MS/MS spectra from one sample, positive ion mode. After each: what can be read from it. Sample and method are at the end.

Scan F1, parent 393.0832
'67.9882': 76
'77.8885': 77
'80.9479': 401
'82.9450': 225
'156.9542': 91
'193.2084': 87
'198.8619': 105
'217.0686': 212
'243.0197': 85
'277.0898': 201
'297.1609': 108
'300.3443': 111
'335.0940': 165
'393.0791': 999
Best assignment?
Reads as metal adduct ion. Eluted at 3.3 min.

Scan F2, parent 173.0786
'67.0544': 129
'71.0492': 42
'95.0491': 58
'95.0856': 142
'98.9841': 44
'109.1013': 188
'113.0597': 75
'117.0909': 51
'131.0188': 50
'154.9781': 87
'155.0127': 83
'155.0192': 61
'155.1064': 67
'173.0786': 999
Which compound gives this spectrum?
C6H14NaO4+; most likely C6H14O4 as [M+Na]+. No structure assigned. Eluted at 3.3 min.

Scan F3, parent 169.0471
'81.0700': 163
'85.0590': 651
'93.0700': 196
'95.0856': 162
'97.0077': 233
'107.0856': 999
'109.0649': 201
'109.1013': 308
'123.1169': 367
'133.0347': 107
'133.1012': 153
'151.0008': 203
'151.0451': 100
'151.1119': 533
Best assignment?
Best ion formula, uncertain: C6H10NaO4+. Some main peaks are unassigned, so the spectrum may be mixed. Eluted at 3.4 min.

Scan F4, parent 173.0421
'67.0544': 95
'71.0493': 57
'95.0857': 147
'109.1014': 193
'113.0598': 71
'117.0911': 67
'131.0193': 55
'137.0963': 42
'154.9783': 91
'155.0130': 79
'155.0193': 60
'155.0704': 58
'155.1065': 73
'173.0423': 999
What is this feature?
Low-mass fragments fit 71.0493 C4H7O+. Eluted at 3.3 min.

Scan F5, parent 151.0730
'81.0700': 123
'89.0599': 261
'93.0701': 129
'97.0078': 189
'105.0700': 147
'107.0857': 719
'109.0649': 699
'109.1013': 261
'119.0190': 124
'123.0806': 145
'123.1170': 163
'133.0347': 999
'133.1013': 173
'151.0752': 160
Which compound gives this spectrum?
Ion formula C9H11O2+; adduct and structure open. Eluted at 3.3 min.

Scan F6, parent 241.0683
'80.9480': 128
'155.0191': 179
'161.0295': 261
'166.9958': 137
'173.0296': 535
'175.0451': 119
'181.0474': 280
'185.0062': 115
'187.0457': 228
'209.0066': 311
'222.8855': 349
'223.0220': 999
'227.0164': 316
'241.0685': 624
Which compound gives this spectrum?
Ion formula C9H14NaO6+; adduct and structure open. Eluted at 3.3 min.

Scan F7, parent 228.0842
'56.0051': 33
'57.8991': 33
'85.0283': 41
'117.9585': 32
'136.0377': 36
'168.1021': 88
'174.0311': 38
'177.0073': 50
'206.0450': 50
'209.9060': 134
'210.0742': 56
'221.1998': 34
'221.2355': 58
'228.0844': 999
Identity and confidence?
Mass differences fit H2O to 210.0742. Low-mass fragments fit 85.0283 C4H5O2+. Eluted at 3.4 min.

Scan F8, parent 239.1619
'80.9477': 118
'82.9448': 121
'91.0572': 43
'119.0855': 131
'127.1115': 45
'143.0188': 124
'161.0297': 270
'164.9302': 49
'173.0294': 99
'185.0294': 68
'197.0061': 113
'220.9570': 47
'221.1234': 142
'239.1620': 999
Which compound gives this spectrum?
Best ion formula, uncertain: C12H24NaO3+. This ion alone may not settle the call. Eluted at 3.3 min.

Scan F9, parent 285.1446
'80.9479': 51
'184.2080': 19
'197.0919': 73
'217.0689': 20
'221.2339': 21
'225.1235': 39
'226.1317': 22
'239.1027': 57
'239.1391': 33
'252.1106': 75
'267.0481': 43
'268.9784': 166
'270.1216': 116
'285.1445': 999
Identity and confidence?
Best ion formula, uncertain: C13H21N2O5+. Eluted at 3.3 min.
Peak assignments: 285.1445 precursor | 270.1216 C12H18N2O5+• | 252.1106 C12H16N2O4+• | 239.1391 C12H19N2O3+ loss of CH2O2 | 239.1027 C11H15N2O4+ loss of C2H6O | 226.1317 C11H18N2O3+• | 225.1235 C11H17N2O3+ loss of C2H4O2 | 197.0919 C9H13N2O3+ loss of C4H8O2

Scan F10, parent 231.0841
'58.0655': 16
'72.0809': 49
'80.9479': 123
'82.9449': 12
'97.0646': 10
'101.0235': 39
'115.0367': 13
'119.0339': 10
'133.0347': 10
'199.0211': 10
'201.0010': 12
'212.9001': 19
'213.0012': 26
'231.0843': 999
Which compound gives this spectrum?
Low-mass fragments fit 119.0339 C4H7O4+, 72.0809 C4H10N+, 58.0655 C3H8N+. Eluted at 3.3 min.

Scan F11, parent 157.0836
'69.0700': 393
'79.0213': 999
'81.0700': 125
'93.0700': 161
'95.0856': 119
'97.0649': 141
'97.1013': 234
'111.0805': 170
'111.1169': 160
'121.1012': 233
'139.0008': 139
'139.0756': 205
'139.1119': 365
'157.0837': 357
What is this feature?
C6H14NaO3+; most likely C6H14O3 as [M+Na]+. No structure assigned. Some main peaks are unassigned, so the spectrum may be mixed. Eluted at 3.3 min.

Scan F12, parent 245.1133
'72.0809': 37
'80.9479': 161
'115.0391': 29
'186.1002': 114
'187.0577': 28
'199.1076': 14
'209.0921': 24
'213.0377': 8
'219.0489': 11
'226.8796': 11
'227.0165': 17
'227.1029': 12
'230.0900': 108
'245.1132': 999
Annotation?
Ion formula C10H17N2O5+; adduct and structure open. Class: Carboxylic acids and derivatives. Eluted at 3.4 min.
Peak assignments: 245.1132 precursor | 230.0900 C9H14N2O5+• | 227.1029 C10H15N2O4+ loss of H2O | 209.0921 C10H13N2O3+ loss of 2 H2O | 199.1076 C9H15N2O3+ loss of CH2O2 | 115.0391 C5H7O3+ | 72.0809 C4H10N+

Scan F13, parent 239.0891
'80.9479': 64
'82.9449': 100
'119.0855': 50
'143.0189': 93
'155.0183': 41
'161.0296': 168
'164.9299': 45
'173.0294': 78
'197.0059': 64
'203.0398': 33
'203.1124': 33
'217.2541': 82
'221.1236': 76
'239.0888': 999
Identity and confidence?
Best ion formula, uncertain: C10H16NaO5+. This ion alone may not settle the call. Eluted at 3.4 min.

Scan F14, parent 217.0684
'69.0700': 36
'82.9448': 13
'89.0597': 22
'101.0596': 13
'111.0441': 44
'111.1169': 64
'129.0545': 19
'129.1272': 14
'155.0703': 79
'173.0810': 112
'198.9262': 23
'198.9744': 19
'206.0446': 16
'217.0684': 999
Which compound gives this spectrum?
Best ion formula, uncertain: C7H14NaO6+. This ion alone may not settle the call. Eluted at 3.2 min.

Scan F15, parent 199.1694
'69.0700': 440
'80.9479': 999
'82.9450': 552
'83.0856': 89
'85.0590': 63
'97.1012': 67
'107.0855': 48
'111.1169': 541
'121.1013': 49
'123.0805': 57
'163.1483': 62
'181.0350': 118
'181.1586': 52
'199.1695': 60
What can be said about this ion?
Ion formula C12H23O2+; adduct and structure open. Eluted at 3.3 min.

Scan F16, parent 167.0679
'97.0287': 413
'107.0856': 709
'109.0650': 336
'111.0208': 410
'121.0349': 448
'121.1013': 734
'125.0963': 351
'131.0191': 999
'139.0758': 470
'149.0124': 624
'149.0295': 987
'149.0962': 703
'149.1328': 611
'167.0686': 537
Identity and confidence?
Low-mass fragments fit 97.0287 C5H5O2+. Eluted at 3.3 min.

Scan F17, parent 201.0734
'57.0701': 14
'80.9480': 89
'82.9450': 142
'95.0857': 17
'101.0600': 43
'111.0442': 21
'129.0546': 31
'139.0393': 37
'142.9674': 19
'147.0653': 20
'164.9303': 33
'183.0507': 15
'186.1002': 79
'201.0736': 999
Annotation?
Best ion formula, uncertain: C7H14NaO5+. Eluted at 3.2 min.

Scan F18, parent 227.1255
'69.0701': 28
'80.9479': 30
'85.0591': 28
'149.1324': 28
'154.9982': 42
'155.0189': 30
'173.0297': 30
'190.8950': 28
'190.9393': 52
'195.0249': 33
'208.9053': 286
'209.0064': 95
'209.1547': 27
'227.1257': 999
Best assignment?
Best ion formula, uncertain: C10H20NaO4+. A better scan would help confirm this. Eluted at 3.3 min.

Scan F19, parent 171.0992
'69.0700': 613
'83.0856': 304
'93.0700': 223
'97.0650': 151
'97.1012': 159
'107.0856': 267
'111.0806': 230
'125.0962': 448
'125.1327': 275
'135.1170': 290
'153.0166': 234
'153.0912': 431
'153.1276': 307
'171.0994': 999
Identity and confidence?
Low-mass fragments fit 97.0650 C6H9O+. Eluted at 3.3 min.

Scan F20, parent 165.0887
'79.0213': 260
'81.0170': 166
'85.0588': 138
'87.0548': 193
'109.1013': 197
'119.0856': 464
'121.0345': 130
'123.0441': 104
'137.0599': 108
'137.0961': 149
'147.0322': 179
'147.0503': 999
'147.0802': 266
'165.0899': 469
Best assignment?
Low-mass fragments fit 109.1013 C8H13+. Eluted at 3.2 min.

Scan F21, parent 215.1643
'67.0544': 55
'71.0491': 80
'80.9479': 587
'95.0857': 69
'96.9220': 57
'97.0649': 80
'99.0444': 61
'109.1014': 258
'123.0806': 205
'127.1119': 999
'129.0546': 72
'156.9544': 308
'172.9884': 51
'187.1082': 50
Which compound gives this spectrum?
Best ion formula, uncertain: C12H23O3+. Eluted at 3.4 min.
Peak assignments: 129.0546 C6H9O3+ loss of C6H14 | 127.1119 C8H15O+ loss of C4H8O2 | 109.1014 C8H13+ | 99.0444 C5H7O2+ | 97.0649 C6H9O+ | 95.0857 C7H11+ | 71.0491 C4H7O+ | 67.0544 C5H7+

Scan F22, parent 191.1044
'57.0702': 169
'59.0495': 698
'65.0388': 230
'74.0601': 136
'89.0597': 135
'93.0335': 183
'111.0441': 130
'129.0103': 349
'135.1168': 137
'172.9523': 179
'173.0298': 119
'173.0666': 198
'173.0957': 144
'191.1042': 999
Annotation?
Best ion formula, uncertain: C10H16NaO2+. Eluted at 3.3 min.

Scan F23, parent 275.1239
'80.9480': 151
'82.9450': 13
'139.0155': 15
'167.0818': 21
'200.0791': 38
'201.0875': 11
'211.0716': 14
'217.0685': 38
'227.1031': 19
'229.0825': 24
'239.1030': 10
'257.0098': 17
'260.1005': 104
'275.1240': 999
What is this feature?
C11H19N2O6+; most likely C11H18N2O6 as [M+H]+. No structure assigned. Eluted at 3.3 min.

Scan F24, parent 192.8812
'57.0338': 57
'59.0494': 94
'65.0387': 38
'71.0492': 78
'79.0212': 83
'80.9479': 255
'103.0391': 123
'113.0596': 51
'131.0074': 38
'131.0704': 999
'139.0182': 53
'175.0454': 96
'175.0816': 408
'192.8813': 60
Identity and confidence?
Unassigned. Eluted at 3.2 min.

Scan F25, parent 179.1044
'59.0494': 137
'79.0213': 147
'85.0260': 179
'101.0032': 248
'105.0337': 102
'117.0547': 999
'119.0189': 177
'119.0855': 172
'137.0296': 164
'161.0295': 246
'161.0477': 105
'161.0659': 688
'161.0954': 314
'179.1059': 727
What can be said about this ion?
Low-mass fragments fit 117.0547 C5H9O3+, 59.0494 C3H7O+. Eluted at 3.3 min.

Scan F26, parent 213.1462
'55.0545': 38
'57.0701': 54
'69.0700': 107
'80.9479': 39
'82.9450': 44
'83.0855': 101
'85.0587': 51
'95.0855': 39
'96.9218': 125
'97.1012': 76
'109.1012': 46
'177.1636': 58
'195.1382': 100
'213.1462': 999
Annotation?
Ion formula C10H22NaO3+; adduct and structure open. This ion alone may not settle the call. Eluted at 3.4 min.

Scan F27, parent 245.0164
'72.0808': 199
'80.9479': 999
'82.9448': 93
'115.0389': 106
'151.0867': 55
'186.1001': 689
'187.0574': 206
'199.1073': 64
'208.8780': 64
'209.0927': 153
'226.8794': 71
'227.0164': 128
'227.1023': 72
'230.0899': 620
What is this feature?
No confident match or formula. Eluted at 3.4 min.

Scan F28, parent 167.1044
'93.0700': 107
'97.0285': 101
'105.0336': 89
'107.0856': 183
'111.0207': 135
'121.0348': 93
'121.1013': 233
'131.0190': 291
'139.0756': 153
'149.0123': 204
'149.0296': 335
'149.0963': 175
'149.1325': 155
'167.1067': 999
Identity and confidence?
Ion formula C10H15O2+; adduct and structure open. Eluted at 3.3 min.
Peak assignments: 167.1067 precursor | 149.0963 C10H13O+ loss of H2O | 139.0756 C8H11O2+ loss of C2H4 | 121.1013 C9H13+ loss of CH2O2 | 107.0856 C8H11+ loss of C2H4O2 | 105.0336 C7H5O+ loss of C3H10O | 97.0285 C5H5O2+ loss of C5H10 | 93.0700 C7H9+ loss of C3H6O2

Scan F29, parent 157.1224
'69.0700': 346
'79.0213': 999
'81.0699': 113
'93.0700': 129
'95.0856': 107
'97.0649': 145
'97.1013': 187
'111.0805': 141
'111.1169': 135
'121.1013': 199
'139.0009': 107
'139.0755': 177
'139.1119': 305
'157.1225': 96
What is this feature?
C9H17O2+; most likely C9H16O2 as [M+H]+. No structure assigned. Eluted at 3.3 min.
Peak assignments: 157.1225 precursor | 139.1119 C9H15O+ loss of H2O | 121.1013 C9H13+ loss of 2 H2O | 111.1169 C8H15+ loss of CH2O2 | 111.0805 C7H11O+ loss of C2H6O | 97.1013 C7H13+ loss of C2H4O2 | 97.0649 C6H9O+ loss of C3H8O | 95.0856 C7H11+ loss of C2H6O2 | 93.0700 C7H9+ loss of C2H8O2 | 81.0699 C6H9+ loss of C3H8O2 | 69.0700 C5H9+ loss of C4H8O2
Candidates for C9H16O2 [M+H]+, with the chance of each: 10% Delta-nonalactone, CCCCC1CCCC(=O)O1 | 90% something else

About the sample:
Listed for the study as a whole: Synechococcus, environmental samples
Mass spectrometer: Q Exactive HF
Preparation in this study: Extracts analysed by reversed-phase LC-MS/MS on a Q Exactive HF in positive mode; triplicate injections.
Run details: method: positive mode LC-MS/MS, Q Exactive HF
Project: DOM Interlab-LCMS 2021 - Lab24
Keywords: InterLab Study, DOM
